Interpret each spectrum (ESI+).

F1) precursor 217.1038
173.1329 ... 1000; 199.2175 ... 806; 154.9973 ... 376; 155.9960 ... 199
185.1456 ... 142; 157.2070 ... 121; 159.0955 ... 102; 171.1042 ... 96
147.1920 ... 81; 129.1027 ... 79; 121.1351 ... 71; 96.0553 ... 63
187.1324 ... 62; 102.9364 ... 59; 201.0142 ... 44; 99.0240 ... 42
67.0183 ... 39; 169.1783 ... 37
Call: By mass alone: 96.0553 C4H6N3+. No formula scored well. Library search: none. RT = 202 s

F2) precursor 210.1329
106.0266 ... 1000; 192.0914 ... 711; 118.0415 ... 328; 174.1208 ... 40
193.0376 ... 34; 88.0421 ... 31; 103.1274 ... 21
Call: The ion is C8H20NO5+. This scan alone may not settle the call. Some main peaks are unassigned, so the spectrum may be mixed. RT = 203 s

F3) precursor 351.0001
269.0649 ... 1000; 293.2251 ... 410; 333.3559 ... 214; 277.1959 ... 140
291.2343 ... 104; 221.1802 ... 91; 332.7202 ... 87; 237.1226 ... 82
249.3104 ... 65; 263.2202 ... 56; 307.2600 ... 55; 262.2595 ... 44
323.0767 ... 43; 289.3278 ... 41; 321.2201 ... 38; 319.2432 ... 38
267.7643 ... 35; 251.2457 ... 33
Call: Likely salt cluster ion: C8H12O8Na5+. This scan alone may not settle the call. (p = 0.77). RT = 200 s

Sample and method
Sample origin: Homo sapiens
MS platform: LTQ Orbitrap Velos
Preparation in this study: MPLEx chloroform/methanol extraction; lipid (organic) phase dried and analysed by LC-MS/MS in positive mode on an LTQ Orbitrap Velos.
Material: Calu-3 2B4 cells
Treatment: MERS-CoV expressing RFP infection
Method: lipidomics, positive mode
Time: 12 hours
Title: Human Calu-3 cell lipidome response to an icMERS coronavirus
